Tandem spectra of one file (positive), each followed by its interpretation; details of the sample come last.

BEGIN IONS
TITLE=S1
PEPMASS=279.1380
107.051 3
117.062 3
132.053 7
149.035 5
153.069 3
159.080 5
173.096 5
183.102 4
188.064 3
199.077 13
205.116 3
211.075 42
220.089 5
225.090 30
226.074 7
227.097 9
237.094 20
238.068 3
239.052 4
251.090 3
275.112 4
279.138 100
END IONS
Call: Best ion formula, uncertain: C19H19O2+. RT 3.3 min.
Peak formulas, by exact mass: 107.051 C7H7O+; 153.069 C12H9+; 159.080 C11H11O+; 173.096 C12H13O+; 199.077 C13H11O2+ (loss of C6H8); 211.075 C14H11O2+ (loss of C5H8); 225.090 C15H13O2+ (loss of C4H6); 279.138 C19H19O2+ precursor

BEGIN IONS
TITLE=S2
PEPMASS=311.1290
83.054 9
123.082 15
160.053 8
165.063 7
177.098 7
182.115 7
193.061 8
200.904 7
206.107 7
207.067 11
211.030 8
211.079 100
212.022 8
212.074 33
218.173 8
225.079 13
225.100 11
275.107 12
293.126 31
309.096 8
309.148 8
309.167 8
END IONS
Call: Mass differences fit 2 H2O to 275.107. By mass alone: 123.082 C8H11O+. No formula scored well. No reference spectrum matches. RT 3.9 min.

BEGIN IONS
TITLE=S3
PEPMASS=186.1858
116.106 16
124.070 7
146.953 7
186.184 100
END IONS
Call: Best ion formula, uncertain: C11H24NO+. RT 4.7 min.
Peak formulas, by exact mass: 116.106 C6H14NO+ (loss of C5H10); 186.184 C11H24NO+ precursor

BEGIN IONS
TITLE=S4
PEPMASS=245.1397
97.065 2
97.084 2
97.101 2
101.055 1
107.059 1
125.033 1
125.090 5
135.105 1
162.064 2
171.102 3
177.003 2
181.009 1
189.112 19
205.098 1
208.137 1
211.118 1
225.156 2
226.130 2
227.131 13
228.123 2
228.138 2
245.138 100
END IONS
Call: Best ion formula, uncertain: C12H21O5+. A better scan would help confirm this. RT 3.0 min.
Peak formulas, by exact mass: 97.065 C6H9O+; 97.101 C7H13+; 171.102 C9H15O3+ (loss of C3H6O2); 189.112 C9H17O4+ (loss of C3H4O); 245.138 C12H21O5+ precursor

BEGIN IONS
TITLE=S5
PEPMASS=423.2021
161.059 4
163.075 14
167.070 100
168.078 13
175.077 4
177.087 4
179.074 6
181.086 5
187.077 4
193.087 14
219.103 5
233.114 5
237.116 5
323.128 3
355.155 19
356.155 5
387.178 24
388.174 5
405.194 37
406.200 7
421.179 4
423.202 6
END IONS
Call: Tentatively 5,5'-Dimethoxysecoisolariciresinol, COc1cc(CC(CO)C(CO)Cc2cc(OC)c(O)c(OC)c2)cc(OC)c1O (C22H30O8, [M+H]+). Likely class: Dibenzylbutane lignans. RT 3.0 min.
Possible structures for C22H30O8 [M+H]+ (probability): 5,5'-Dimethoxysecoisolariciresinol, COc1cc(CC(CO)C(CO)Cc2cc(OC)c(O)c(OC)c2)cc(OC)c1O 57%; none of these 43%
Peak formulas, by exact mass: 163.075 C10H11O2+; 167.070 C9H11O3+; 175.077 C11H11O2+; 181.086 C10H13O3+; 187.077 C12H11O2+; 193.087 C11H13O3+; 219.103 C13H15O3+; 233.114 C14H17O3+; 355.155 C21H23O5+ (loss of CH8O3); 387.178 C22H27O6+ (loss of 2 H2O); 405.194 C22H29O7+ (loss of H2O); 423.202 C22H31O8+ precursor

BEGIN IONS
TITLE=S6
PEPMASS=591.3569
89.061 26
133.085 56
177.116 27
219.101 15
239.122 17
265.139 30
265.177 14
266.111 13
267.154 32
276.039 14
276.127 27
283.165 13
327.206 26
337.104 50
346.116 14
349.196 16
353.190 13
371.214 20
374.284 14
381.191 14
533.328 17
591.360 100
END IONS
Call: Best ion formula, uncertain: C26H55O14+. A better scan would help confirm this. Much of the strong signal is not assigned to this ion. RT 2.9 min.

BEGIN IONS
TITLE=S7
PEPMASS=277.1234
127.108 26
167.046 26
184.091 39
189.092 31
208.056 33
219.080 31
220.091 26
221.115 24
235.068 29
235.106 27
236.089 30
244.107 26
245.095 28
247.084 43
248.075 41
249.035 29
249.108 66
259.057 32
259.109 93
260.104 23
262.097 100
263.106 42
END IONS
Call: No formula scored well. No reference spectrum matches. RT 3.7 min.

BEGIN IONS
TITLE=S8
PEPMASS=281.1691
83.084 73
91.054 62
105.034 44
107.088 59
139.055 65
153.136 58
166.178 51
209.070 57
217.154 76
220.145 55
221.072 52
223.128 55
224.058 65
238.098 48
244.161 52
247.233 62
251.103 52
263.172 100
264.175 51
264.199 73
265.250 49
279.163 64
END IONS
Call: Best ion formula, uncertain: C14H26NaO4+. Another ion of the same compound would help confirm this. Much of the strong signal is not assigned to this ion. RT 3.8 min.

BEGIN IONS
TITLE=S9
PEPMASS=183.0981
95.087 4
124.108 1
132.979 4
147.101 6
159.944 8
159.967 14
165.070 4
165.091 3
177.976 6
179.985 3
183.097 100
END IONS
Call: Reads as inorganic or metal-containing ion. A better scan would help confirm this. RT 1.6 min.

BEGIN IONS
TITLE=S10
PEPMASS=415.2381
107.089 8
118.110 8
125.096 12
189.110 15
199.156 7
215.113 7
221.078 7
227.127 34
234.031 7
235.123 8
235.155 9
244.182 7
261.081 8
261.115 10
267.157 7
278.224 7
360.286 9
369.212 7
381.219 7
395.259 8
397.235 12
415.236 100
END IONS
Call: No formula scored well. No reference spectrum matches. RT 4.3 min.

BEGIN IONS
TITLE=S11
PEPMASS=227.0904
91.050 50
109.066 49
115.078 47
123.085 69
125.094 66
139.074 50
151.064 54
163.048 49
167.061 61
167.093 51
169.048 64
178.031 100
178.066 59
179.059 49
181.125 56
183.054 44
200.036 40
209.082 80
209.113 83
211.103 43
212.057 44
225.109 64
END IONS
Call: Best ion formula, uncertain: C11H15O5+. A better scan would help confirm this. Much of the strong signal is not assigned to this ion. RT 2.2 min.

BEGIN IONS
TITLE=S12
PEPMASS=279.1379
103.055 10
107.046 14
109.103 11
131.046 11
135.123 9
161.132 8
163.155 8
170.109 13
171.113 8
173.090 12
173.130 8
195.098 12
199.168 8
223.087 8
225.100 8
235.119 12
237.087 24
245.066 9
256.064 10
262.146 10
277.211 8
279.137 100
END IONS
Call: By mass alone: 109.103 C8H13+. No formula scored well. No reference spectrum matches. RT 4.6 min.

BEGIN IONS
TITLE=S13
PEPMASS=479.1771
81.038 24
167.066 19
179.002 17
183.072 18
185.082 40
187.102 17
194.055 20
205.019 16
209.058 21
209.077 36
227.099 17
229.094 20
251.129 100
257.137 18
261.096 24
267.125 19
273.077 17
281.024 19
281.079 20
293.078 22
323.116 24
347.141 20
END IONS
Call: Composition C20H31O13+; not identified further. A better scan would help confirm this. RT 2.3 min.

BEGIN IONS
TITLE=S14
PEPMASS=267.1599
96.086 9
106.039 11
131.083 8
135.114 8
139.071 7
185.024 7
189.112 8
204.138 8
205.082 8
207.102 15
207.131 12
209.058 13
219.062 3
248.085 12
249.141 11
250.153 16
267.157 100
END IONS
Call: Best ion formula, uncertain: C15H23O4+. A better scan would help confirm this. RT 3.7 min.

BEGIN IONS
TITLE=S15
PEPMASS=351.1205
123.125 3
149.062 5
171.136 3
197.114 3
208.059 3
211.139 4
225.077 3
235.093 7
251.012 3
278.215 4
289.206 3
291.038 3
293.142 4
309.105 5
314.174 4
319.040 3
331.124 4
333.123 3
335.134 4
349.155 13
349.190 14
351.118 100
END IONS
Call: Composition C19H20NaO5+; not identified further. Another ion of the same compound would help confirm this. RT 3.2 min.

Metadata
Source given for the study: environmental samples
Acquired on: maXis
Study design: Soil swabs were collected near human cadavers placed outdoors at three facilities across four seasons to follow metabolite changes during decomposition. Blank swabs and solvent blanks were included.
Setting: temperate forest facility
Material: soil swab near human cadaver
Treatment: cadaver decomposition
Method: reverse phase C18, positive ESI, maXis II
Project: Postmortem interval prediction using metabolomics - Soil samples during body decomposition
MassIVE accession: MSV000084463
